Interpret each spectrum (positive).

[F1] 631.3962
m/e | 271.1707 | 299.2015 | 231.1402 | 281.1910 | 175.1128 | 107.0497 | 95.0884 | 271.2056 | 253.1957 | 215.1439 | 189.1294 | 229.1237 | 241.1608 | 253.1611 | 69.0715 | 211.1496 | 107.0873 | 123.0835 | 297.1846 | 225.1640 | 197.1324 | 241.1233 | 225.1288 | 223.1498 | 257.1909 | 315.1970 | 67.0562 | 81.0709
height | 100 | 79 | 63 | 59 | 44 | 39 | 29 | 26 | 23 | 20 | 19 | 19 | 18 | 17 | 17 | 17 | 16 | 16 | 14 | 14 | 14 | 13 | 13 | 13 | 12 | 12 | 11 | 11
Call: Fragments with one fitting formula: 107.0497 C7H7O+. No formula scored well. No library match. Elutes at 708 s.

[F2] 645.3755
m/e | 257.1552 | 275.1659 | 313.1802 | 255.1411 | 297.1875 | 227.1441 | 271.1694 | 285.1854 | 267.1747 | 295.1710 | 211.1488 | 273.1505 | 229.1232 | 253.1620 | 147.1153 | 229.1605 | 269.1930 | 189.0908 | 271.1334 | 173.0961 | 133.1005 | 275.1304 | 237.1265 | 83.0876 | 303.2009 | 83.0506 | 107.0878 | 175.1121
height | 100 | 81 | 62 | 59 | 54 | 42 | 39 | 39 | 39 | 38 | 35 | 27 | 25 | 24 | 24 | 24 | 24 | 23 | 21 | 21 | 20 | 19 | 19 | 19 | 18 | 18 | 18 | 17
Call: Fragments with one fitting formula: 133.1005 C10H13+. No formula scored well. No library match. Elutes at 708 s.

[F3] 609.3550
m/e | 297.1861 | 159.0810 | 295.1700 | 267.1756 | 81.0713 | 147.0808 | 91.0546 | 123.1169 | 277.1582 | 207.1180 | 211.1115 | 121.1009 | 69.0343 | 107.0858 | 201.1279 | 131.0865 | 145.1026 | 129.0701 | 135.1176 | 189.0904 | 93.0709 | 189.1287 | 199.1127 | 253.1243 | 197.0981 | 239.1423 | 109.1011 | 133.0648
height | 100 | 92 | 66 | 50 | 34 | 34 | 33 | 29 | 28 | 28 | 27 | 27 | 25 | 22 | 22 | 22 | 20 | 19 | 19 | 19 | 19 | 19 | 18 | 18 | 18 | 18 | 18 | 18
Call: Fragments with one fitting formula: 123.1169 C9H15+, 121.1009 C9H13+, 91.0546 C7H7+. No formula scored well. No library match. Elutes at 706 s.

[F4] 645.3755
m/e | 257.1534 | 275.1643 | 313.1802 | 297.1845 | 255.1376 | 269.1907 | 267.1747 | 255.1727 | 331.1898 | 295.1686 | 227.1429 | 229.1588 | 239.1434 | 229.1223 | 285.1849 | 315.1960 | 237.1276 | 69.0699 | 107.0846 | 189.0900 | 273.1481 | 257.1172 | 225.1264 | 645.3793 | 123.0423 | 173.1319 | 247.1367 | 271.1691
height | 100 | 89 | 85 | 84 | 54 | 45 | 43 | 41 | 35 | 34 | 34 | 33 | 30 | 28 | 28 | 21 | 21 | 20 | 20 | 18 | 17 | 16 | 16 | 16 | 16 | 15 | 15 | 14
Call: Fragments with one fitting formula: 173.1319 C13H17+, 69.0699 C5H9+. No formula scored well. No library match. Elutes at 711 s.

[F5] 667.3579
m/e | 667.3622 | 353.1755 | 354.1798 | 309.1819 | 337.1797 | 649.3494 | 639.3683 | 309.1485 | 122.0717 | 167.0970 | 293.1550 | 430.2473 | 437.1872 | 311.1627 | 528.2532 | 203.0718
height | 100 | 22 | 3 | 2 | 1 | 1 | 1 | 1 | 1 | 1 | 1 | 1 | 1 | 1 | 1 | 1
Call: No formula scored well. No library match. Elutes at 705 s.

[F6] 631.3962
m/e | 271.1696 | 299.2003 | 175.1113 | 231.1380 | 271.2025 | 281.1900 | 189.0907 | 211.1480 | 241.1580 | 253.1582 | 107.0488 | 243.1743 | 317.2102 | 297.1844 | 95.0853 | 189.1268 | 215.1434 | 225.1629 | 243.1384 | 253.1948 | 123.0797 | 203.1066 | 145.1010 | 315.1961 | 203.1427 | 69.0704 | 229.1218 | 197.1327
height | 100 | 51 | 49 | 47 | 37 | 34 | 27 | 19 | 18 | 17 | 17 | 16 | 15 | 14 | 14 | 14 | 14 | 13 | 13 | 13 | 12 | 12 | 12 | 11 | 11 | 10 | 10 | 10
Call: Fragments with one fitting formula: 145.1010 C11H13+, 95.0853 C7H11+, 69.0704 C5H9+. Candidate ion formulas, none certain: C40H55O6+ (score 0.76, explains 94%). The first would be C40H54O6 as [M+H]+. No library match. Elutes at 712 s.

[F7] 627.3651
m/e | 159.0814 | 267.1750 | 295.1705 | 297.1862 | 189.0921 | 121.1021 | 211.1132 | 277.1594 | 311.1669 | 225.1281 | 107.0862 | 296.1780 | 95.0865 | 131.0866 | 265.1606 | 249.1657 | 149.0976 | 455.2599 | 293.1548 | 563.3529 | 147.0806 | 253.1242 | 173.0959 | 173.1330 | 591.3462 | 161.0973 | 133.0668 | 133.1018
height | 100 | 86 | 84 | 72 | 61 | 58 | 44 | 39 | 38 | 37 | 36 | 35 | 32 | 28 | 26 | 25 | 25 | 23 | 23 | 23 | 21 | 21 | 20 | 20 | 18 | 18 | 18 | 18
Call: Neutral losses: 2 H2O to 591.3462, CH2O2 + H2O to 563.3529. Ion formula probably C40H51O6+. Elutes at 706 s.

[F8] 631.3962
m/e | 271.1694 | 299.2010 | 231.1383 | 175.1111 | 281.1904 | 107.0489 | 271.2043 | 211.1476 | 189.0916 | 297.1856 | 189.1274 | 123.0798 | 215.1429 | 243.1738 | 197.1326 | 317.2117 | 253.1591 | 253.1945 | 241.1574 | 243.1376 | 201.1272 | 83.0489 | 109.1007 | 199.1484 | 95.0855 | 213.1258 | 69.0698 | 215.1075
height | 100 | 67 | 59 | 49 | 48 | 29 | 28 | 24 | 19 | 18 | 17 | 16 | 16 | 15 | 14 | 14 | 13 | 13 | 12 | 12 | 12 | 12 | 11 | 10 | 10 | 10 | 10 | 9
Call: Fragments with one fitting formula: 109.1007 C8H13+, 95.0855 C7H11+, 69.0698 C5H9+. Candidate ion formulas, none certain: C40H55O6+ (score 0.65, explains 91%). The first would be C40H54O6 as [M+H]+. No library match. Elutes at 715 s.

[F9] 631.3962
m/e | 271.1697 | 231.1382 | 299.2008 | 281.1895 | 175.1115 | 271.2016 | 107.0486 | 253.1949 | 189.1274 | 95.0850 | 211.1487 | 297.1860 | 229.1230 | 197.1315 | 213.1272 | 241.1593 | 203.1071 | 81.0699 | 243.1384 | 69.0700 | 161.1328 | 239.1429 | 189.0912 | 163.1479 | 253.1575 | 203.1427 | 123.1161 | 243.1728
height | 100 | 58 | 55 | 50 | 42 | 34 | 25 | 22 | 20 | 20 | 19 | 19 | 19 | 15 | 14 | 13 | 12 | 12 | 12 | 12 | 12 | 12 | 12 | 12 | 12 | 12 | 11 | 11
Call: Fragments with one fitting formula: 95.0850 C7H11+, 81.0699 C6H9+, 69.0700 C5H9+. Candidate ion formulas, none certain: C40H55O6+ (score 0.65, explains 90%). The first would be C40H54O6 as [M+H]+. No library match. Elutes at 711 s.

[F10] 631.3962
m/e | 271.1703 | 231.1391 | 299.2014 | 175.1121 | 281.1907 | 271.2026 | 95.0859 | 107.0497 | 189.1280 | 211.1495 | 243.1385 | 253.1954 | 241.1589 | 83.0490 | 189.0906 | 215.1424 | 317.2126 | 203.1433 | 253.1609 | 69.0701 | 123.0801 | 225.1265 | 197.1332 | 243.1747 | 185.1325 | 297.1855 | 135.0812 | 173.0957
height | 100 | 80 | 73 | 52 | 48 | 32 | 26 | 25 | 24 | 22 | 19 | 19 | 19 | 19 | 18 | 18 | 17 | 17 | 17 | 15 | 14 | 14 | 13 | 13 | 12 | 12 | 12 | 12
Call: Fragments with one fitting formula: 107.0497 C7H7O+, 95.0859 C7H11+, 69.0701 C5H9+. No formula scored well. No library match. Elutes at 716 s.

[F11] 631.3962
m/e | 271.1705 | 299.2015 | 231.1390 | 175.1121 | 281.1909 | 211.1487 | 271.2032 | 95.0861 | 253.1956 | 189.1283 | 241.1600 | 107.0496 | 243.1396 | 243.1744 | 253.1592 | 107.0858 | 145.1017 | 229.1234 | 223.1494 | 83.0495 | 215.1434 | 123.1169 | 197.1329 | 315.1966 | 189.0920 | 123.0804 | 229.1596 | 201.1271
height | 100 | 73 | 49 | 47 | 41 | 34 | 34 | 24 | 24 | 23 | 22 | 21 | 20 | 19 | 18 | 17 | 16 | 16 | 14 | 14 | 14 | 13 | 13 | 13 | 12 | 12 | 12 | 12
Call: Fragments with one fitting formula: 107.0858 C8H11+, 107.0496 C7H7O+, 95.0861 C7H11+. No formula scored well. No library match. Elutes at 713 s.

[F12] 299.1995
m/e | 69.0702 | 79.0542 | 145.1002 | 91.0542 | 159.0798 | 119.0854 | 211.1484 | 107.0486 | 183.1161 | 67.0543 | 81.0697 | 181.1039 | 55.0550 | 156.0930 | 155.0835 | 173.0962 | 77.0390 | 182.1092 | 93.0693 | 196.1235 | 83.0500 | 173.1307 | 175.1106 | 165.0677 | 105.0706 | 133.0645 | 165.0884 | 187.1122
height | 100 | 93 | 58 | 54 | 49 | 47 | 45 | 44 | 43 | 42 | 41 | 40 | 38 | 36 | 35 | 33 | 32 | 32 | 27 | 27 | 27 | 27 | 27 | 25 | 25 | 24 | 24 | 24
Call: Ion C20H27O2+, likely [M+H]+ of C20H26O2; structure open. Elutes at 709 s.
Possible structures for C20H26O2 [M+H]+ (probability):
  Norethindrone, C#CC1(O)CCC2C3CCC4=CC(=O)CCC4C3CCC21C: 45%
  something else: 55%

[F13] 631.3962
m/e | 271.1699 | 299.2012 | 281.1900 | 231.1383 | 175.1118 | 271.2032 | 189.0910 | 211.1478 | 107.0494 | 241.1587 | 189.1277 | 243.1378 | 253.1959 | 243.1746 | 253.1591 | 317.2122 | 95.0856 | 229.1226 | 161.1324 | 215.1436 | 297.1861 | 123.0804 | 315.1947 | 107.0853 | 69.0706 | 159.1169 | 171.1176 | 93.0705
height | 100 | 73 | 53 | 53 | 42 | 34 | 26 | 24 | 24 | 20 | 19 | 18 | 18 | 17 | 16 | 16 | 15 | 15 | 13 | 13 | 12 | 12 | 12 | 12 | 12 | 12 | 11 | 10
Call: Fragments with one fitting formula: 161.1324 C12H17+, 107.0494 C7H7O+, 95.0856 C7H11+. Candidate ion formulas, none certain: C40H55O6+ (score 0.76, explains 94%). The first would be C40H54O6 as [M+H]+. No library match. Elutes at 714 s.

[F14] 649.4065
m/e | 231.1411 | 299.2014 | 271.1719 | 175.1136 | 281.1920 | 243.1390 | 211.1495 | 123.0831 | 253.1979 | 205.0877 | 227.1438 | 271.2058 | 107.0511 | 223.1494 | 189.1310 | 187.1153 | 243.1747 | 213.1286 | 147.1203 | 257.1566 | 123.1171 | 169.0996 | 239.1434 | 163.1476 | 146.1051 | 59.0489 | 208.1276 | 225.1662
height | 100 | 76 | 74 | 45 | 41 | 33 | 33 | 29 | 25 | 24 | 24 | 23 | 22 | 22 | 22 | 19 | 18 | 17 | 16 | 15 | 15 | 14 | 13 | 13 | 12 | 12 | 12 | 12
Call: Fragments with one fitting formula: 163.1476 C12H19+, 123.1171 C9H15+, 59.0489 C3H7O+. No formula scored well. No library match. Elutes at 705 s.

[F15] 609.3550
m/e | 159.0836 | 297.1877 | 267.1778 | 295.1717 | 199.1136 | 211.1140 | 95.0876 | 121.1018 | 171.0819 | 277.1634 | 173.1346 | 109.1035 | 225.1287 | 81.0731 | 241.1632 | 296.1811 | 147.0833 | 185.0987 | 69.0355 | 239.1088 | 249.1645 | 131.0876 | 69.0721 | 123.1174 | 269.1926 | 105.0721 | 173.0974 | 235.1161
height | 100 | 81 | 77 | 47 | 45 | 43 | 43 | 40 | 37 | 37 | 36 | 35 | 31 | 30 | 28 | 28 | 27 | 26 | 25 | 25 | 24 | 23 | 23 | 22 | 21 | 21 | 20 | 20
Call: Fragments with one fitting formula: 123.1174 C9H15+, 121.1018 C9H13+. No formula scored well. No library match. Elutes at 705 s.

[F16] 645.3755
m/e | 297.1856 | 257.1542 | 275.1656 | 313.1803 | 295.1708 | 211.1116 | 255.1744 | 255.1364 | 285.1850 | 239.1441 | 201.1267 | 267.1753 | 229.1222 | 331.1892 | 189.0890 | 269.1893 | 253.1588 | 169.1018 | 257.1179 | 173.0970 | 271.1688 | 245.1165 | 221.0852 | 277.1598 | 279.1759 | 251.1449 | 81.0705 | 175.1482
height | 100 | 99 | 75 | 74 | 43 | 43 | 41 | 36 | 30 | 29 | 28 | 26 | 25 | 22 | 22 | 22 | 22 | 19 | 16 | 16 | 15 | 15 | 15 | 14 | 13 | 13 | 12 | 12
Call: Fragments with one fitting formula: 169.1018 C13H13+, 81.0705 C6H9+. No formula scored well. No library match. Elutes at 709 s.

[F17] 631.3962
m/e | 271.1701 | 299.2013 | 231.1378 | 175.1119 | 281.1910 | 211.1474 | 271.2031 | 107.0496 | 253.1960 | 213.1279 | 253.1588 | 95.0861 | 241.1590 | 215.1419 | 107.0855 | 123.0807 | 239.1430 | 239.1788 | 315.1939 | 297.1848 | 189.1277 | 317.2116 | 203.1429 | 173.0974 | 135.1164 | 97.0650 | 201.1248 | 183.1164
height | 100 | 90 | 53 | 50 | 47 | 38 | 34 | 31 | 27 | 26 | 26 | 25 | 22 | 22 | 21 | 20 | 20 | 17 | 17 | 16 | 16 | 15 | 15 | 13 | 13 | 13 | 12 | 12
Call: Fragments with one fitting formula: 107.0855 C8H11+, 107.0496 C7H7O+, 95.0861 C7H11+. No formula scored well. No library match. Elutes at 710 s.

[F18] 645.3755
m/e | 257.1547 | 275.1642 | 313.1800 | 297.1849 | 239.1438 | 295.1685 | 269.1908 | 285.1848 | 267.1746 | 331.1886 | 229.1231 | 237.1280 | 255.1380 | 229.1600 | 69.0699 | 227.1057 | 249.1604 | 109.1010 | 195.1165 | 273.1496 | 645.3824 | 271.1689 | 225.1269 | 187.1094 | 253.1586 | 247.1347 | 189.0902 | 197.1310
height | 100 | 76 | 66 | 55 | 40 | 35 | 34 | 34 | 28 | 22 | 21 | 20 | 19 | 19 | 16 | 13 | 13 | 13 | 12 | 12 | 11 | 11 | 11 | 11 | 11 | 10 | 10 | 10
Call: Fragments with one fitting formula: 109.1010 C8H13+, 69.0699 C5H9+. No formula scored well. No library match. Elutes at 710 s.

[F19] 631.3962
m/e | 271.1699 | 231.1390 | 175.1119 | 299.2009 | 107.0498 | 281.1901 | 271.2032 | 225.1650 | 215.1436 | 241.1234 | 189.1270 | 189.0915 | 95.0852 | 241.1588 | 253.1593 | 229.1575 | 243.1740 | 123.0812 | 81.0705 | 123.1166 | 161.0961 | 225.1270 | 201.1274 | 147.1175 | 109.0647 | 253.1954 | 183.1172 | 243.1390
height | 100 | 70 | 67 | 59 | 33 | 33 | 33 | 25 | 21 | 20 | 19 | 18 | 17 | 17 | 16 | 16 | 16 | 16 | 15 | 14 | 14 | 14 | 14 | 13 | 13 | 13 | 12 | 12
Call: Fragments with one fitting formula: 123.0812 C8H11O+, 107.0498 C7H7O+, 95.0852 C7H11+. No formula scored well. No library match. Elutes at 709 s.

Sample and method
Organism: Sandwithia guyanensis
MS platform: 6520 Quadrupole Time-of-Flight LC/MS
Study design: Untargeted LC-MS/MS profiling of a Sandwithia guyanensis bark extract and its chromatographic fractions. The runs are fractions of one extract, so no group comparison is designed.
Preparation in this study: Bark extract fractionated chromatographically; fractions analysed by LC-MS/MS in positive mode on an Agilent 6520 QTOF.
Material: bark
Fraction: F13
Title: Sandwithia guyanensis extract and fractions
